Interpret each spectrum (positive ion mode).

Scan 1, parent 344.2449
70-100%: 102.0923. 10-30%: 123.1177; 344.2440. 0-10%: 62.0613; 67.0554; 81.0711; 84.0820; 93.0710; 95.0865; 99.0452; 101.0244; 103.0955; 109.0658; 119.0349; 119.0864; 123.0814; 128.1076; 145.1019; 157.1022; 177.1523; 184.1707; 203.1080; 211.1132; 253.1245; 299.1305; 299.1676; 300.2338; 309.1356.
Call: C18H34NO5+; most likely C18H33NO5 as [M+H]+. No structure assigned. tR 5.2 min.
Annotated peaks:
344.2440 precursor
128.1076 C7H14NO+
123.1177 C9H15+
102.0923 C5H12NO+
101.0244 C4H5O3+
95.0865 C7H11+
81.0711 C6H9+
62.0613 C2H8NO+

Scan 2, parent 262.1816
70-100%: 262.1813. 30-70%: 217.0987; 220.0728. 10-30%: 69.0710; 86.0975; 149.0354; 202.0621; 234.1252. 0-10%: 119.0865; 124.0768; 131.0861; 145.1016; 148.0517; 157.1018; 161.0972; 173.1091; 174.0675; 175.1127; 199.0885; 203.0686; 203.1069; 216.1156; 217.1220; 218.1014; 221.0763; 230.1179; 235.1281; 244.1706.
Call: Ion formula probably C16H24NO2+. tR 5.2 min.

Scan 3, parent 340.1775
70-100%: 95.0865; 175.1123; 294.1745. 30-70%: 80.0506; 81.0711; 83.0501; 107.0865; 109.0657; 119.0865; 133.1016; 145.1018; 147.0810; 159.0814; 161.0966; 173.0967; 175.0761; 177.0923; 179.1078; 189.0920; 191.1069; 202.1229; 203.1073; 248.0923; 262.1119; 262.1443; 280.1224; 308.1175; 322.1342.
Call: C17H26NO6+; most likely C17H25NO6 as [M+H]+. No structure assigned. tR 5.2 min.
Annotated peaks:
262.1443 C15H20NO3+ (C2H6O3 lost)
203.1073 C13H15O2+
202.1229 C13H16NO+
191.1069 C12H15O2+
189.0920 C12H13O2+
179.1078 C11H15O2+
177.0923 C11H13O2+
175.1123 C12H15O+
175.0761 C11H11O2+
173.0967 C12H13O+
161.0966 C11H13O+
159.0814 C11H11O+
147.0810 C10H11O+
145.1018 C11H13+
119.0865 C9H11+
109.0657 C7H9O+
107.0865 C8H11+
95.0865 C7H11+
83.0501 C5H7O+
81.0711 C6H9+
80.0506 C5H6N+

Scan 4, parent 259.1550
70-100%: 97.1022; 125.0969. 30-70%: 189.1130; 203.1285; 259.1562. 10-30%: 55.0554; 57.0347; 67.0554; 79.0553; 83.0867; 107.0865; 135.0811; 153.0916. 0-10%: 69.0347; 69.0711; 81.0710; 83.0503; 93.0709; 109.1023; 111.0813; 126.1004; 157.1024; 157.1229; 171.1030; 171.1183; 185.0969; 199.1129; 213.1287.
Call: C13H23O5+; most likely C13H22O5 as [M+H]+. No structure assigned. tR 5.5 min.
Structure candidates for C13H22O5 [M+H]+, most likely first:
COC(=O)CCCCCCCC(=O)OCC1CO1 (in silico) (0.05)
9-[(3-methyloxiran-2-yl)methoxy]-9-oxononanoic acid, CC1OC1COC(=O)CCCCCCCC(=O)O (0.04)
10-(oxiran-2-ylmethoxy)-10-oxodecanoic acid, O=C(O)CCCCCCCCC(=O)OCC1CO1 (0.03)
other (0.88)
Annotated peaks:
259.1562 precursor
203.1285 C10H19O4+ (C3H4O lost)
189.1130 C9H17O4+ (C4H6O lost)
171.1030 C9H15O3+ (C4H8O2 lost)
157.1229 C9H17O2+
157.1024 C12H13+
153.0916 C9H13O2+
125.0969 C8H13O+
111.0813 C7H11O+
109.1023 C8H13+
107.0865 C8H11+
97.1022 C7H13+
93.0709 C7H9+
83.0867 C6H11+
83.0503 C5H7O+
81.0710 C6H9+
79.0553 C6H7+
69.0711 C5H9+
69.0347 C4H5O+
67.0554 C5H7+
57.0347 C3H5O+
55.0554 C4H7+

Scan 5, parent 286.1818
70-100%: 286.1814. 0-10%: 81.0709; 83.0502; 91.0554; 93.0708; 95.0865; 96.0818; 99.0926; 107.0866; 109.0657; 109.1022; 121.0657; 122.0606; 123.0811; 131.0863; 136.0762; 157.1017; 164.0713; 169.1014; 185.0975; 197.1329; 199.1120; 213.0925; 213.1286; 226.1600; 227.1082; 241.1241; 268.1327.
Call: Composition C18H24NO2+; not identified further. A better scan would help confirm this. tR 5.2 min.
Annotated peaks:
286.1814 precursor
241.1241 C16H17O2+ (C2H7N lost)
227.1082 C15H15O2+ (C3H9N lost)
226.1600 C16H20N+ (C2H4O2 lost)
213.1286 C15H17O+ (C3H7NO lost)
213.0925 C14H13O2+ (C4H11N lost)
199.1120 C14H15O+ (C4H9NO lost)
197.1329 C15H17+ (C3H7NO2 lost)
185.0975 C13H13O+
169.1014 C13H13+
164.0713 C9H10NO2+
157.1017 C12H13+
136.0762 C8H10NO+
131.0863 C10H11+
122.0606 C7H8NO+
121.0657 C8H9O+
109.1022 C8H13+
109.0657 C7H9O+
107.0866 C8H11+
96.0818 C6H10N+
95.0865 C7H11+
93.0708 C7H9+
91.0554 C7H7+
83.0502 C5H7O+
81.0709 C6H9+

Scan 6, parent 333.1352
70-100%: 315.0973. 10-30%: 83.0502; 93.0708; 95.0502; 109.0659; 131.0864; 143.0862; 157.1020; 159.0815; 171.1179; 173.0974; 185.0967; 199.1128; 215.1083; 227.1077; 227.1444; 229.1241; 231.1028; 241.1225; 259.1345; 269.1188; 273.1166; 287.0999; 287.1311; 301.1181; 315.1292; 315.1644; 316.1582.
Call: Neutral losses: CH2O2 to 287.1311, CH2O2 + H2O to 269.1188, C2H2O3 to 259.1345, C6H8O6 to 157.1020. Small ions: 171.1179 C13H15+, 157.1020 C12H13+, 143.0862 C11H11+, 131.0864 C10H11+, 109.0659 C7H9O+, 95.0502 C6H7O+, 93.0708 C7H9+, 83.0502 C5H7O+. No formula scored well. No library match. tR 5.2 min.

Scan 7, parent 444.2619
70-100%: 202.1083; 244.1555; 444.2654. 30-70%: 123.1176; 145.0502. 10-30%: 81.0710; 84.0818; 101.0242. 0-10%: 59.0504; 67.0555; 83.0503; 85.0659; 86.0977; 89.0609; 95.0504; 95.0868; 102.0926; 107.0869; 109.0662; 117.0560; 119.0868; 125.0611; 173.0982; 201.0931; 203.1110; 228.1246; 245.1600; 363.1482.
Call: Ranked ion formulas (unconfirmed): C22H38NO8+, score 0.60. If C22H38NO8+: assigned ions: 244.1555 C12H22NO4+, 228.1246 C11H18NO4+, 202.1083 C9H16NO4+, 201.0931 C13H13O2+, 173.0982 C12H13O+, 145.0502 C6H9O4+, 125.0611 C7H9O2+, 123.1176 C9H15+, 119.0868 C9H11+, 117.0560 C5H9O3+, 109.0662 C7H9O+, 107.0869 C8H11+, 101.0242 C4H5O3+, 95.0868 C7H11+, 95.0504 C6H7O+, 89.0609 C4H9O2+, 85.0659 C5H9O+, 83.0503 C5H7O+, 81.0710 C6H9+, 67.0555 C5H7+, 59.0504 C3H7O+. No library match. tR 5.4 min.

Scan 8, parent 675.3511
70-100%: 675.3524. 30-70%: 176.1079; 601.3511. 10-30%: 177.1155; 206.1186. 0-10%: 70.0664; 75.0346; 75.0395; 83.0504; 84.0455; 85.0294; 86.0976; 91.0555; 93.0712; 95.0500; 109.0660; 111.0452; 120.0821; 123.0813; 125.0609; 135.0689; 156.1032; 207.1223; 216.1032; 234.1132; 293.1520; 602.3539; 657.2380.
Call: Neutral losses: C2H2O3 to 601.3511. Small ions: 95.0500 C6H7O+, 86.0976 C5H12N+. No formula scored well. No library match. tR 5.4 min.

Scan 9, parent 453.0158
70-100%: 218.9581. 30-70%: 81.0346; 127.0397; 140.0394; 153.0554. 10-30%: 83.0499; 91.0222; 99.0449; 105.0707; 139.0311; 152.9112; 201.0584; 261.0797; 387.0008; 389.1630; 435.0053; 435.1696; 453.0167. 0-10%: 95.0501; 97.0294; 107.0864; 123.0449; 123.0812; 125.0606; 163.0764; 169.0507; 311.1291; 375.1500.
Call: Neutral losses: H2O to 435.0053. Small ions: 107.0864 C8H11+, 105.0707 C8H9+, 99.0449 C5H7O2+, 97.0294 C5H5O2+, 95.0501 C6H7O+, 83.0499 C5H7O+, 81.0346 C5H5O+. No formula scored well. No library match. tR 5.5 min.

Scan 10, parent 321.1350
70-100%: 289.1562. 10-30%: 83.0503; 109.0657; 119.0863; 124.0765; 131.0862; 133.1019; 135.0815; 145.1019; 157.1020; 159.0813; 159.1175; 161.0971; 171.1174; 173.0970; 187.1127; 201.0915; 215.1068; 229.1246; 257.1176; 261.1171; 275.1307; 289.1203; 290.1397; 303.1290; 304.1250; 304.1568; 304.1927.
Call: Neutral losses: CH2O2 to 275.1307, CH2O2 + H2O to 257.1176, C6H10O5 to 159.0813, C6H8O6 to 145.1019. Small ions: 171.1174 C13H15+, 159.1175 C12H15+, 157.1020 C12H13+, 145.1019 C11H13+, 131.0862 C10H11+, 119.0863 C9H11+, 109.0657 C7H9O+, 83.0503 C5H7O+. No formula scored well. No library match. tR 5.2 min.

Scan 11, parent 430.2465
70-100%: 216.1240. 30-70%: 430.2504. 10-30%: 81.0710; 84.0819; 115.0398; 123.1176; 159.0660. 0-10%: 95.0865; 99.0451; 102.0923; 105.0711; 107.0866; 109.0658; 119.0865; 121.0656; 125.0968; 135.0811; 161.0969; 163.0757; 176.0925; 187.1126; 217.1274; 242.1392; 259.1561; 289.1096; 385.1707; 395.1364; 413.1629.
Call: Likely COC(=O)CCC(=O)OCCN1C(C)(C)CC(OC(=O)CCC(=O)OC)CC1(C)C (C21H35NO8, [M+H]+). tR 5.3 min.
Structure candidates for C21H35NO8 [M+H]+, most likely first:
COC(=O)CCC(=O)OCCN1C(C)(C)CC(OC(=O)CCC(=O)OC)CC1(C)C (0.74)
other (0.26)
Annotated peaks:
430.2504 precursor
259.1561 C13H23O5+
216.1240 C10H18NO4+
161.0969 C11H13O+
159.0660 C7H11O4+
125.0968 C8H13O+
123.1176 C9H15+
119.0865 C9H11+
115.0398 C5H7O3+
102.0923 C5H12NO+
99.0451 C5H7O2+
95.0865 C7H11+
84.0819 C5H10N+ tetrahydropyridinium (piperidine type)
81.0710 C6H9+

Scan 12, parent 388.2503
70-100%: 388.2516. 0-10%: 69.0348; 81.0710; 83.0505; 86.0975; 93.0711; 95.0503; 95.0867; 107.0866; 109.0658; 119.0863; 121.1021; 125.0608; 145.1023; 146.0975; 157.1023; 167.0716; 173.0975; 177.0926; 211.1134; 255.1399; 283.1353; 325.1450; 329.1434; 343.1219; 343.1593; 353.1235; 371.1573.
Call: Small ions: 157.1023 C12H13+, 146.0975 C10H12N+, 145.1023 C11H13+, 125.0608 C7H9O2+, 119.0863 C9H11+, 109.0658 C7H9O+, 107.0866 C8H11+, 95.0867 C7H11+, 95.0503 C6H7O+, 93.0711 C7H9+, 86.0975 C5H12N+, 83.0505 C5H7O+, 81.0710 C6H9+, 69.0348 C4H5O+. Possible markers: 86.0975 (leucine or isoleucine immonium). No formula scored well. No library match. tR 5.2 min.

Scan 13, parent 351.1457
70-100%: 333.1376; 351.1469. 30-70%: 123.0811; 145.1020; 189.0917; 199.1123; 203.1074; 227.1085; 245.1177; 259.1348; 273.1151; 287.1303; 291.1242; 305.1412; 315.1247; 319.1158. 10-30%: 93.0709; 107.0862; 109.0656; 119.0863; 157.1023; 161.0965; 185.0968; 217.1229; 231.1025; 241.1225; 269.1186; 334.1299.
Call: C18H23O7+; most likely C18H22O7 as [M+H]+. No structure assigned. tR 5.4 min.
Annotated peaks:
351.1469 precursor
315.1247 C18H19O5+ (2 H2O lost)
305.1412 C17H21O5+ (CH2O2 lost)
291.1242 C16H19O5+ (C2H4O2 lost)
287.1303 C17H19O4+ (CH2O2 + H2O lost)
273.1151 C16H17O4+ (C2H6O3 lost)
269.1186 C17H17O3+ (CH6O4 lost)
259.1348 C16H19O3+ (C2H4O4 lost)
245.1177 C15H17O3+
241.1225 C16H17O2+
231.1025 C14H15O3+
227.1085 C15H15O2+
217.1229 C14H17O2+
203.1074 C13H15O2+
199.1123 C14H15O+
189.0917 C12H13O2+
185.0968 C13H13O+
161.0965 C11H13O+
157.1023 C12H13+
145.1020 C11H13+
119.0863 C9H11+
109.0656 C7H9O+
107.0862 C8H11+
93.0709 C7H9+

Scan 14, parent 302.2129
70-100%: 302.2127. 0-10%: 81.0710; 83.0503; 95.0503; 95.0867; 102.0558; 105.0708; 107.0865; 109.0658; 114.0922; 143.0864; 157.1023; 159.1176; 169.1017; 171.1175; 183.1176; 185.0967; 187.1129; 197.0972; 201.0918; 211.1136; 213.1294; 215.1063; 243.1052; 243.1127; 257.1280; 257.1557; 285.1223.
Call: Ion formula probably C19H28NO2+. tR 5.2 min.
Annotated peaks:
302.2127 precursor
257.1557 C17H21O2+ (C2H7N lost)
213.1294 C15H17O+ (C4H11NO lost)
201.0918 C13H13O2+
187.1129 C13H15O+
185.0967 C13H13O+
183.1176 C14H15+
171.1175 C13H15+
169.1017 C13H13+
159.1176 C12H15+
157.1023 C12H13+
143.0864 C11H11+
114.0922 C6H12NO+
109.0658 C7H9O+
107.0865 C8H11+
105.0708 C8H9+
102.0558 C4H8NO2+
95.0867 C7H11+
95.0503 C6H7O+
83.0503 C5H7O+
81.0710 C6H9+

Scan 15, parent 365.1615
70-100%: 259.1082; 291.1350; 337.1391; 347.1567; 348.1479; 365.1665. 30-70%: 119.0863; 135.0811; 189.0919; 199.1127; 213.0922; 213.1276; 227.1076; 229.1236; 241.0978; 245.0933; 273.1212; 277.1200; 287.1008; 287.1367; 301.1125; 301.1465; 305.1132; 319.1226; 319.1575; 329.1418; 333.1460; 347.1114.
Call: Composition C19H25O7+; not identified further. A better scan would help confirm this. tR 5.2 min.

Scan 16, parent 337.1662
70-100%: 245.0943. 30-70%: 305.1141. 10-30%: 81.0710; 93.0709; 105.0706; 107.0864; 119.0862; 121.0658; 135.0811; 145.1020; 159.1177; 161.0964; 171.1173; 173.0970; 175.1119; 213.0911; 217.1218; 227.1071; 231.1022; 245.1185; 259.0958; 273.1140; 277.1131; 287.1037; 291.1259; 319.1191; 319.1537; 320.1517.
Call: C18H25O6+; most likely C18H24O6 as [M+H]+. No structure assigned. tR 5.3 min.
Annotated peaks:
291.1259 C16H19O5+ (C2H6O lost)
273.1140 C16H17O4+ (C2H8O2 lost)
245.1185 C15H17O3+ (C3H8O3 lost)
231.1022 C14H15O3+
227.1071 C15H15O2+
175.1119 C12H15O+
173.0970 C12H13O+
171.1173 C13H15+
161.0964 C11H13O+
159.1177 C12H15+
145.1020 C11H13+
121.0658 C8H9O+
119.0862 C9H11+
107.0864 C8H11+
105.0706 C8H9+
93.0709 C7H9+
81.0710 C6H9+

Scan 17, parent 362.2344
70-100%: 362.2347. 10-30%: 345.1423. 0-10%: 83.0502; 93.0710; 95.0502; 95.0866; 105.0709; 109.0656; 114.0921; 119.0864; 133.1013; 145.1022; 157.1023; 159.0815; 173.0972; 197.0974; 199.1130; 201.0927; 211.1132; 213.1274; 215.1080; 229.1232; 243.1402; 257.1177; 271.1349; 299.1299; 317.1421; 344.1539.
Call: Ion formula probably C21H32NO4+. tR 5.2 min.
Annotated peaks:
362.2347 precursor
243.1402 C16H19O2+
229.1232 C15H17O2+
215.1080 C14H15O2+
213.1274 C15H17O+
201.0927 C13H13O2+
199.1130 C14H15O+
197.0974 C14H13O+
173.0972 C12H13O+
159.0815 C11H11O+
157.1023 C12H13+
145.1022 C11H13+
119.0864 C9H11+
114.0921 C6H12NO+
109.0656 C7H9O+
105.0709 C8H9+
95.0866 C7H11+
95.0502 C6H7O+
93.0710 C7H9+
83.0502 C5H7O+

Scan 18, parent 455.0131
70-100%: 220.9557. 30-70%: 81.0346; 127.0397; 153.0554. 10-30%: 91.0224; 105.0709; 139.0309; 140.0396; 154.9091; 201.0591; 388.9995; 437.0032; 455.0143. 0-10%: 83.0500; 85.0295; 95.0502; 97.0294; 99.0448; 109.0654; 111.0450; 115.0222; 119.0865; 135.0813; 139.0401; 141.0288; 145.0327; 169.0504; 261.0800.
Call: Neutral losses: H2O to 437.0032. Small ions: 139.0401 C7H7O3+, 119.0865 C9H11+, 111.0450 C6H7O2+, 105.0709 C8H9+, 97.0294 C5H5O2+, 95.0502 C6H7O+, 85.0295 C4H5O2+, 83.0500 C5H7O+, 81.0346 C5H5O+. No formula scored well. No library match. tR 5.4 min.

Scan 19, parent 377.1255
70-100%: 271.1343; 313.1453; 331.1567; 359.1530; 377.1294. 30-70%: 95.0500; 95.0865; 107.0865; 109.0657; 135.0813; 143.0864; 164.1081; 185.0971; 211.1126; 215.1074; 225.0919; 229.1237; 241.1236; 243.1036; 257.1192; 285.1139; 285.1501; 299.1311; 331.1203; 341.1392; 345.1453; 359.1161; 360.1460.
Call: C19H21O8+; most likely C19H20O8 as [M+H]+. No structure assigned. tR 5.3 min.
Annotated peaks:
377.1294 precursor
359.1161 C19H19O7+ (H2O lost)
331.1203 C18H19O6+ (CH2O2 lost)
299.1311 C18H19O4+ (CH2O4 lost)
285.1139 C17H17O4+ (C2H4O4 lost)
271.1343 C17H19O3+
257.1192 C16H17O3+
243.1036 C15H15O3+
241.1236 C16H17O2+
229.1237 C15H17O2+
225.0919 C15H13O2+
215.1074 C14H15O2+
211.1126 C15H15O+
185.0971 C13H13O+
143.0864 C11H11+
109.0657 C7H9O+
107.0865 C8H11+
95.0865 C7H11+
95.0500 C6H7O+

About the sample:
Listed for the study as a whole: Synechococcus, environmental samples
Instrument: Q Exactive
Sample: method: Pos mode, MS2
Project: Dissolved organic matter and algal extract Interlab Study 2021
Keywords: Marine water, Phytoplankton
